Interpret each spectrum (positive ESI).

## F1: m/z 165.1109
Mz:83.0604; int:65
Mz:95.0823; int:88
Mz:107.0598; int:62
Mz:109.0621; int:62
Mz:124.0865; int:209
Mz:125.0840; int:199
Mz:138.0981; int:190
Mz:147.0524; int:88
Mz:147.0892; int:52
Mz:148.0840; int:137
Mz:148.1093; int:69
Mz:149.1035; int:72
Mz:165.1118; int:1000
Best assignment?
Best ion formula, uncertain: C6H14N4Na+. This spectrum alone may not be enough to confirm it. Eluted at 857 s.

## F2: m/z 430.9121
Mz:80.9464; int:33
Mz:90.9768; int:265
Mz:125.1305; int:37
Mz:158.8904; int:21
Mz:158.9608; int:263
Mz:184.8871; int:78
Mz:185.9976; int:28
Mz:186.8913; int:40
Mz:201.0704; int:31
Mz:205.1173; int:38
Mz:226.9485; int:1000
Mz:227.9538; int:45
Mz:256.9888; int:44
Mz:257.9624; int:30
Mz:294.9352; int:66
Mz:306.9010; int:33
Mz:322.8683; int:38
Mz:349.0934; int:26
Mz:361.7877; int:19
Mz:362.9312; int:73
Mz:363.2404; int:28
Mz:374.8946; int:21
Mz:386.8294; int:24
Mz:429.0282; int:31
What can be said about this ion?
Likely inorganic or metal-containing ion. Estimated probability 0.80. Eluted at 873 s.

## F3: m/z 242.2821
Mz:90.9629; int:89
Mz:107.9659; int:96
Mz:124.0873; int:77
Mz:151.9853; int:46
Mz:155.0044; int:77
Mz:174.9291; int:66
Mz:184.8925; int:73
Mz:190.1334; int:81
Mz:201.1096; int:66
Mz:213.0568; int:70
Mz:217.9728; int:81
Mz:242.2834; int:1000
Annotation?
Ion formula C16H36N+; adduct and structure open. A better scan would help confirm this. Eluted at 871 s.

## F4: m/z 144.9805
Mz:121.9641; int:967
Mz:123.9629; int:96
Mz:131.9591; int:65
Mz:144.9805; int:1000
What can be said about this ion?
Likely inorganic or metal-containing ion. A better scan would help confirm this. Estimated probability 0.76. Eluted at 872 s.

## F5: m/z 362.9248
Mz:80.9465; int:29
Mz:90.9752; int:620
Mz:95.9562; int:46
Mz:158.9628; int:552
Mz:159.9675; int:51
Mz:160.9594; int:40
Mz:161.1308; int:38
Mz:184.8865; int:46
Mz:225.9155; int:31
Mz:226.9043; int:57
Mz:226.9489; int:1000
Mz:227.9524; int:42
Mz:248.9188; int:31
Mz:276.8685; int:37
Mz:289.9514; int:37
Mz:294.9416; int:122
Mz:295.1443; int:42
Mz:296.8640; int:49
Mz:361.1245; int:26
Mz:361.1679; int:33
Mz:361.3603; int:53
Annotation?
Likely inorganic or metal-containing ion. Estimated probability 0.80. Eluted at 873 s.

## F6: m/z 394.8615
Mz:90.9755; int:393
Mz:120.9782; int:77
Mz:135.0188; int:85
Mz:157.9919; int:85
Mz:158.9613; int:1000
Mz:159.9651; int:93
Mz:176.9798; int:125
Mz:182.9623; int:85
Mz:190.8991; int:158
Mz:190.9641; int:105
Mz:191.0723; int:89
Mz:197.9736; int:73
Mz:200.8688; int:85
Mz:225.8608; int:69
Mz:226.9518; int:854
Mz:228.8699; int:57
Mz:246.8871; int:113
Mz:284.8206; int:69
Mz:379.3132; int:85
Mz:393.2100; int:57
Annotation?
Likely inorganic or metal-containing ion. Estimated probability 0.80. Eluted at 866 s.

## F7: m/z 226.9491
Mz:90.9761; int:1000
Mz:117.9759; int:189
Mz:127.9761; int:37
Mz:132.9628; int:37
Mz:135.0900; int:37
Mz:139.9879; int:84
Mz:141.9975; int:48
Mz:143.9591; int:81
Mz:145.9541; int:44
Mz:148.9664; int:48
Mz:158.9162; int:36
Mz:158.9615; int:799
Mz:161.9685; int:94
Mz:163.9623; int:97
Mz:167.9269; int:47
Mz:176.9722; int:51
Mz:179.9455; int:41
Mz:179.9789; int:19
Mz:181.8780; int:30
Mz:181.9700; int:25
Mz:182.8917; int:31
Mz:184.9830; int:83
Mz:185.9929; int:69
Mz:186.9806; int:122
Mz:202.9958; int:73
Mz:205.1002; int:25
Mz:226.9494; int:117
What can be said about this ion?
Likely inorganic or metal-containing ion. Estimated probability 0.80. Eluted at 862 s.

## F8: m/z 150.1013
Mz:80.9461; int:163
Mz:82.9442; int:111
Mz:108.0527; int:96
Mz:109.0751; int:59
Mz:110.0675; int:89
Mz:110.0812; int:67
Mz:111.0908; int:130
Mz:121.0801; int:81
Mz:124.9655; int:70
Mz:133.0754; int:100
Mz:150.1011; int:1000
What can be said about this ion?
Best ion formula, uncertain: C8H12N3+. A better scan would help confirm this. Eluted at 874 s.

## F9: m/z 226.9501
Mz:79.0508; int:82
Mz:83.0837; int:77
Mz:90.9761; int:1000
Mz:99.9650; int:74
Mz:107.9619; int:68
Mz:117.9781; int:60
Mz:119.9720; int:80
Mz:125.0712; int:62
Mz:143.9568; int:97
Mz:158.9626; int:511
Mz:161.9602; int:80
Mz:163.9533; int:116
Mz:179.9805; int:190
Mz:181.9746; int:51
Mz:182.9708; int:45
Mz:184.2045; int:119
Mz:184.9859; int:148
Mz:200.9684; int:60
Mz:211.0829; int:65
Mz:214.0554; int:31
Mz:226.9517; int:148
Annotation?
Likely inorganic or metal-containing ion. Estimated probability 0.80. Eluted at 861 s.

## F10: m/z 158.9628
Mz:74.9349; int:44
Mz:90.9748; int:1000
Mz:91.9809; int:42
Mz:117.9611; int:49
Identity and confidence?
Likely salt cluster ion: C2H2O4Na3+. A better scan would help confirm this. Estimated probability 0.93. Eluted at 858 s.

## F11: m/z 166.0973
Mz:83.0600; int:105; annotation:C4H7N2+ (loss of C4H5NO)
Mz:118.0634; int:40
Mz:122.0766; int:60
Mz:123.0884; int:82
Mz:124.0867; int:589; annotation:C6H10N3+ (loss of C2H2O)
Mz:125.0819; int:68
Mz:125.1073; int:60
Mz:129.0691; int:76
Mz:133.0660; int:57
Mz:140.0739; int:88
Mz:148.0855; int:238; annotation:C8H10N3+ (loss of H2O)
Mz:150.0881; int:51
Mz:166.0967; int:1000; annotation:C8H12N3O+ (precursor)
Identity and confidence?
Ion C8H12N3O+, likely [M+H]+ of C8H11N3O; structure open. A better scan would help confirm this. Estimated probability 0.89. Eluted at 858 s.

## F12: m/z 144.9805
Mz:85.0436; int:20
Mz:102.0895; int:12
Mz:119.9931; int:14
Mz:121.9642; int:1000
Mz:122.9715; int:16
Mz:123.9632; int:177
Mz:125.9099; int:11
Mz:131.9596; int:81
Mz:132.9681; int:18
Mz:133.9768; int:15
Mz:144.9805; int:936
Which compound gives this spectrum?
Likely inorganic or metal-containing ion. Estimated probability 0.80. Eluted at 873 s.

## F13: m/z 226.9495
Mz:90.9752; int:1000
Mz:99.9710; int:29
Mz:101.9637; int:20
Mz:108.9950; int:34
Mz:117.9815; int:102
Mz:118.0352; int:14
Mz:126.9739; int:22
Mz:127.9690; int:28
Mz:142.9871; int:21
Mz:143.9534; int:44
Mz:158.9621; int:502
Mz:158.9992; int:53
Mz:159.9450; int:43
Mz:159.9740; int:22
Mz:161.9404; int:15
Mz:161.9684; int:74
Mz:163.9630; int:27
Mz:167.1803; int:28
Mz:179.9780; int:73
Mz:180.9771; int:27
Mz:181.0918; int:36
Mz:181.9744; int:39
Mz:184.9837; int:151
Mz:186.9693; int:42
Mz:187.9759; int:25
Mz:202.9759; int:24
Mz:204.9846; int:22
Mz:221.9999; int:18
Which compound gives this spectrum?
Likely inorganic or metal-containing ion. Estimated probability 0.80. Eluted at 863 s.

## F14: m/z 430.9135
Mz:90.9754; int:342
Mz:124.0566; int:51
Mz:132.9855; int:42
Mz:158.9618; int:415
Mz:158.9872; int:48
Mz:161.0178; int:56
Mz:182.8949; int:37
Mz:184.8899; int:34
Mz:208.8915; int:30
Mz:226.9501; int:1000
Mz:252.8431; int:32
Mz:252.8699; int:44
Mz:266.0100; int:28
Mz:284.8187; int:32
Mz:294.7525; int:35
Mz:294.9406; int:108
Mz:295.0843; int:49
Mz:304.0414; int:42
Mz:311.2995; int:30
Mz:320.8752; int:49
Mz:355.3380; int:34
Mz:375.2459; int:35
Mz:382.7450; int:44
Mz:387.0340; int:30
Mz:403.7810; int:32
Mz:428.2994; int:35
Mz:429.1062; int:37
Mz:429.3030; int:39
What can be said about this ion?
Likely inorganic or metal-containing ion. Estimated probability 0.80. Eluted at 872 s.

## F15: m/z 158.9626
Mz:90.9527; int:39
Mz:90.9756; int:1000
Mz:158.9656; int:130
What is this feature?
Likely salt cluster ion: C2H2O4Na3+. A better scan would help confirm this. Estimated probability 0.92. Eluted at 860 s.

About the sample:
Source: Citrus sinensis
MS platform: maXis 4G
Preparation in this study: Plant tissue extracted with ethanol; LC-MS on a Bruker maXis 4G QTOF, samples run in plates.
Sample metadata: genotype: rootstock: Swingle; material: Roots; hlb disease rating: 5; strain: Valencia
Study: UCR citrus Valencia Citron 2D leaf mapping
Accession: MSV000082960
